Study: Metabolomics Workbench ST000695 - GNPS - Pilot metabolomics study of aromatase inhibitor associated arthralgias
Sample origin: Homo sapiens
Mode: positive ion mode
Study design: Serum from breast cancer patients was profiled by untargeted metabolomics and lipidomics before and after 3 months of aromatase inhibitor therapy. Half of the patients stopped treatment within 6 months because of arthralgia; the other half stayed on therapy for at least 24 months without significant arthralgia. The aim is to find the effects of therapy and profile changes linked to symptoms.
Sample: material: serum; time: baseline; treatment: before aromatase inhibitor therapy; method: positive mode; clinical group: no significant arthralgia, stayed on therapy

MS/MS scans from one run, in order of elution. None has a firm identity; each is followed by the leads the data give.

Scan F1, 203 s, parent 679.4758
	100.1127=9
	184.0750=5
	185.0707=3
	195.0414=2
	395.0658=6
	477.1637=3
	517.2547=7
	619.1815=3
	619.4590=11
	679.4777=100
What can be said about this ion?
Mass differences fit C2H4O2 to 619.4590. Low-mass fragments fit 100.1127 C6H14N+.

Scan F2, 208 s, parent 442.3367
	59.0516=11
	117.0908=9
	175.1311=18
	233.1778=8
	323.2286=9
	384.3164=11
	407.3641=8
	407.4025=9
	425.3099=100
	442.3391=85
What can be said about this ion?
Mass differences fit NH3 to 425.3099.

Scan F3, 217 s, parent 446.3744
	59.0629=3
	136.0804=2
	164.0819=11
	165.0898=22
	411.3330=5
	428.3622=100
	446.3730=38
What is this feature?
Tentative formulas, best first: C27H48N3O2+ (score 0.64, explains 76%). If right, neutral C27H47N3O2, [M+H]+. Under C27H48N3O2+: peaks explained: 428.3622 C27H46N3O+, 164.0819 C8H10N3O+.

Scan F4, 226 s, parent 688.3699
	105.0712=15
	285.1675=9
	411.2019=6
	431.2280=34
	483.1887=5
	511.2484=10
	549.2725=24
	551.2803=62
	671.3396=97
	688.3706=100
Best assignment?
Tentative formulas, best first: C41H52F2N3O2S+ (score 0.09, explains 100%).

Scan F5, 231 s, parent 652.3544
	219.1736=4 [C15H23O+]
	467.1364=5 [C22H29O7P2+]
	523.1968=17
	579.2613=21 [C30H45O7P2+]
	635.3246=100 [C34H53O7P2+]
	652.3571=5 [C34H56NO7P2+ precursor]
Which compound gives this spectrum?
Ion formula probably C34H56NO7P2+. (p = 0.57)

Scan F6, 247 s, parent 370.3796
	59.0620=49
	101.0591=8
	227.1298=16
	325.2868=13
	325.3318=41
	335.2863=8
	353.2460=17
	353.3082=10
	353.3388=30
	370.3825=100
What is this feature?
Not annotated.

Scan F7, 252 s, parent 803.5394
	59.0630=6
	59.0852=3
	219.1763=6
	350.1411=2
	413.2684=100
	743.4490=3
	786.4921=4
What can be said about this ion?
Ion formula probably C48H76NaO8+. Likely class: Steroids and steroid derivatives. (p = 0.72)

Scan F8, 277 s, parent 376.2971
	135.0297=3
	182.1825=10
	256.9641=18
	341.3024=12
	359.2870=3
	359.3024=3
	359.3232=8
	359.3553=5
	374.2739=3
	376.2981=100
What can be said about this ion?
The ion is C22H43KNO+. This ion alone may not settle the call.

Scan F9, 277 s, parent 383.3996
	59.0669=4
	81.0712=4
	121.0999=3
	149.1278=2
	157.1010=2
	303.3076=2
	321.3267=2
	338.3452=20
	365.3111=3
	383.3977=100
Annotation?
Mass differences fit C2H7N to 338.3452. Low-mass fragments fit 157.1010 C12H13+, 149.1278 C6H17N2O2+.

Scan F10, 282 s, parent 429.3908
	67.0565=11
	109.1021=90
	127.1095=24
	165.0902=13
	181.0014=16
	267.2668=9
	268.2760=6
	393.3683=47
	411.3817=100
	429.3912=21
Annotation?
Mass differences fit H2O to 411.3817. Low-mass fragments fit 109.1021 C8H13+.

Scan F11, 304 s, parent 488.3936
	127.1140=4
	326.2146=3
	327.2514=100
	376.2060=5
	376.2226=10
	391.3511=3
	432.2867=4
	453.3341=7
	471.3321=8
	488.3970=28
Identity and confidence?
Tentative formulas, best first: C27H54NO6+ (score 0.11, explains 29%).

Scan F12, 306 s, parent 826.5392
	549.4854=100 [C35H65O4+]
	808.5866=3
	809.5190=13 [C41H78O13P+]
Best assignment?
C41H81NO13P+; most likely C41H77O13P as [M+NH4]+. No structure assigned. (p = 0.82)

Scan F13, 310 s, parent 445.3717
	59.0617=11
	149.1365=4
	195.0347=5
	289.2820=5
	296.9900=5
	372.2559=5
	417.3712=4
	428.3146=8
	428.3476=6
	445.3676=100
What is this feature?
Mass differences fit NH3 to 428.3476.

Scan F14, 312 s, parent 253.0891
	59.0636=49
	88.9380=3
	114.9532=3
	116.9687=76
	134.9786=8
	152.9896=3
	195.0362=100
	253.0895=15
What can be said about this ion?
The ion is C9H17O8+. Possibly formed in the source. Much of the strong signal is not assigned to this ion.

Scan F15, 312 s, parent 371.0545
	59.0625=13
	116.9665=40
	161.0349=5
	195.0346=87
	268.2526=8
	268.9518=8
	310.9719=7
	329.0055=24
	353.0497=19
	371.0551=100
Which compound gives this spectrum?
Likely metal adduct ion. This scan alone may not settle the call. (p = 0.70)

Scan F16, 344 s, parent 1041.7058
	264.2679=5 [C18H34N+]
	502.4995=6 [C34H64NO+]
	520.5070=46
	538.5204=14
	682.5606=7 [C40H76NO7+]
	805.5593=5 [C38H81N2O15+]
	844.6039=12 [C42H86NO15+]
	862.6208=7 [C46H88NO13+]
	1006.6654=51 [C52H96NO17+]
	1024.6790=100 [C52H98NO18+]
What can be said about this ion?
C52H101N2O18+; most likely C52H97NO18 as [M+NH4]+. No structure assigned. (p = 0.98).
Ranked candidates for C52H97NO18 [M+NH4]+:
CCCCCCCCCCCCCC=CC(O)C(COC1OC(CO)C(OC2OC(CO)C(OC3OC(CO)C(O)C(O)C3O)C(O)C2O)C(O)C1O)NC(=O)CCCCCCCCCCCCCCC (0.30)
iGb3Cer d18:0/16:1, CCCCCCCCCC=CCCCCC(=O)NC(COC1OC(CO)C(OC2OC(CO)C(O)C(OC3OC(CO)C(O)C(O)C3O)C2O)C(O)C1O)C(O)CCCCCCCCCCCCCCC (0.09)
CCCCCCCCCCCCCC=CC(O)C(COC1OC(COC2OC(COC3OC(CO)C(O)C(O)C3O)C(O)C(O)C2O)C(O)C(O)C1O)NC(=O)CCCCCCCCCCCCCCC (0.06)
CCCCCCCCCCC=CCCCCCCCCCCCC(=O)NC(COC1OC(CO)C(OC2OC(CO)C(OC3OC(CO)C(O)C(O)C3O)C(O)C2O)C(O)C1O)C(O)CCCCCCC (0.03)
none of these (0.52)

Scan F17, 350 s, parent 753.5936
	184.0729=31 [C5H15NO4P+]
	569.4520=3
	570.4550=8
	693.4578=2
	694.4444=8
	735.5737=1
	735.6166=3
	736.4696=1
	751.1306=2
	753.5856=100 [C43H82N2O6P+ precursor]
Which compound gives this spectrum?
C43H82N2O6P+; most likely C43H81N2O6P as [M+H]+. No structure assigned. (p = 0.79)

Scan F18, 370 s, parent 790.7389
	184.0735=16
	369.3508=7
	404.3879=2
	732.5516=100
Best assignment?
Ion formula probably C54H96NO2+. Much of the strong signal is not assigned to this ion.

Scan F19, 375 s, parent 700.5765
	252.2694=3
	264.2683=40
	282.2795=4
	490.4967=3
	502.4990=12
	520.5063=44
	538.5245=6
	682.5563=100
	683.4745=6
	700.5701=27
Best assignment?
Tentatively the lipid HexCer 34:1;O2 (C40H77NO8, [M+H]+).

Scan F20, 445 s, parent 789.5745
	86.0979=3
	125.0001=6 [C2H6O4P+]
	184.0727=100 [C5H15NO4P+]
	185.0759=40
	525.3724=3
	787.0789=14
Annotation?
Ion formula probably C42H82N2O9P+. (p = 0.82)

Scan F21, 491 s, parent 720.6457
	59.0653=3
	100.1125=29 [C6H14N+]
	184.0722=9 [C9H12O4+•]
	321.2067=5 [C19H29O4+]
	322.2181=2
	579.5338=57 [C37H71O4+]
	603.5994=4
	621.5842=3 [C40H77O4+]
	660.4882=15
	720.6490=100 [C45H86NO5+ precursor]
Identity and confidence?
Ion formula probably C45H86NO5+. (p = 0.78).
Ranked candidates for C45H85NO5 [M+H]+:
CCCCCCCCC=CCCCCCCCC(=O)OCC(COCCN(CC)CC)OC(=O)CCCCCCCC=CCCCCCCCC (0.25)
none of these (0.75)

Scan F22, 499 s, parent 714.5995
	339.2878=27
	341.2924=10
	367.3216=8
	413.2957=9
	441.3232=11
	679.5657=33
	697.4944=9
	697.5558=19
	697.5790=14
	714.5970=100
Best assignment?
Mass differences fit NH3 to 697.5790, H2O + NH3 to 679.5657.

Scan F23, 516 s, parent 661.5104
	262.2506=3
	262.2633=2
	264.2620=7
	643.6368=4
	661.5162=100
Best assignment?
Ion formula probably C39H74KO5+. This ion alone may not settle the call.

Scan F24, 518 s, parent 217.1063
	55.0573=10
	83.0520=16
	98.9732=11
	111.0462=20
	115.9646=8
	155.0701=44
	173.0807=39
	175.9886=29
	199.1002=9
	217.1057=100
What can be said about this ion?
Ion formula probably C10H17O5+. This spectrum alone may not be enough to confirm it.

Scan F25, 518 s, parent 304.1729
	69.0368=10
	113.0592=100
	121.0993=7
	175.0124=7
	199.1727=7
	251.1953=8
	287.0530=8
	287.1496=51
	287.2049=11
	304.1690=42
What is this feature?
Tentative formulas, best first: C14H26NO6+ (score 0.54, explains 45%). Under C14H26NO6+: fragments: 287.1496 C14H23O6+, 113.0592 C6H9O2+.

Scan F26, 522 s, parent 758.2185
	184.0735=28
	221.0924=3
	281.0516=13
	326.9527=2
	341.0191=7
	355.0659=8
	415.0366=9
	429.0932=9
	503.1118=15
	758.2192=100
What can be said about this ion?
Likely siloxane background ion. (p = 0.95)

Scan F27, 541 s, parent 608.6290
	268.3000=24 [C18H38N+]
	286.3119=4 [C18H40NO+]
	340.3567=8 [C22H46NO+]
	590.6195=28
	591.5717=1
	606.6907=1
	608.6318=100 [C40H82NO2+ precursor]
What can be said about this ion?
C40H82NO2+; most likely C40H81NO2 as [M+H]+. No structure assigned. Likely class: Fatty Acyls. (p = 1.00).
Ranked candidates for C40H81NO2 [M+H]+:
N-[(2S,3R)-3-hydroxyoctadecan-2-yl]docosanamide, CCCCCCCCCCCCCCCCCCCCCC(=O)NC(C)C(O)CCCCCCCCCCCCCCC (0.30)
CCCCCCCCCCCCCCCCCCCCCC(=O)NC(CO)CCCCCCCCCCCCCCCC (in silico) (0.05)
none of these (0.65)

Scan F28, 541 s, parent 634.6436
	253.2701=1
	264.2678=2 [C18H34N+]
	265.2728=3
	266.2845=5 [C18H36N+]
	268.3001=13 [C18H38N+]
	286.3102=2 [C18H40NO+]
	368.3888=2 [C24H50NO+]
	616.6385=26 [C42H82NO+]
	632.6007=2
	634.6485=100 [C42H84NO2+ precursor]
Which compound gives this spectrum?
The ion is C42H84NO2+. (p = 1.00).
Ranked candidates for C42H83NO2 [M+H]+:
N-[(E,2S,3R)-3-hydroxyoctadec-4-en-2-yl]tetracosanamide, CCCCCCCCCCCCCC=CC(O)C(C)NC(=O)CCCCCCCCCCCCCCCCCCCCCCC (0.30)
none of these (0.70)

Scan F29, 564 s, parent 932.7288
	337.2722=3 [C21H37O3+]
	611.4667=3 [C39H63O5+]
	613.4863=3
	621.4865=26 [C41H65O4+]
	623.5018=25 [C41H67O4+]
	625.5203=2 [C41H69O4+]
	647.5001=3 [C43H67O4+]
	897.6926=2 [C59H93O6+]
	915.7037=13 [C59H95O7+]
	932.7324=100 [C59H98NO7+ precursor]
Best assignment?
Ion formula probably C59H98NO7+. (p = 0.59)

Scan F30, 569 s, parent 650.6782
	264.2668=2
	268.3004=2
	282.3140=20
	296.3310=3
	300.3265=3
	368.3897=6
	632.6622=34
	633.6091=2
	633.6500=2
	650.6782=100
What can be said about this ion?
C43H88NO2+; most likely C43H87NO2 as [M+H]+. No structure assigned.

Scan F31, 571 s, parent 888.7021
	543.4402=31 [C35H59O4+]
	575.5005=51 [C37H67O4+]
	577.5135=38
	589.4805=96 [C37H65O5+]
	591.4977=41 [C37H67O5+]
	601.5151=43
	603.5336=24 [C39H71O4+]
	615.4975=73 [C39H67O5+]
	621.4852=27 [C41H65O4+]
	871.7282=100
What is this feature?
The ion is C57H94NO6+. Likely class: Glycerolipids. (p = 0.98)

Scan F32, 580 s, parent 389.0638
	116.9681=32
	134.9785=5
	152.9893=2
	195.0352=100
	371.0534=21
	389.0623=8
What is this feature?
The ion at 195.0352 would be the monomer if this is a proton-bound dimer. Mass differences fit H2O to 371.0534.

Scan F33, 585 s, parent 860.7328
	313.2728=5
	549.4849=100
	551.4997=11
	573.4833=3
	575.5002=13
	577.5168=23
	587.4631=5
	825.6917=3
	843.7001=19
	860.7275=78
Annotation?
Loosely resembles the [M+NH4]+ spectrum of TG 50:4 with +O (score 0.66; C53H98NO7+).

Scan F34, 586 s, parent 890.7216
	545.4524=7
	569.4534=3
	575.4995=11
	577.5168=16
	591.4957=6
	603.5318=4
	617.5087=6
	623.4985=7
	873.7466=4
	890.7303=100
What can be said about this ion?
The ion is C57H96NO6+. This scan alone may not settle the call.
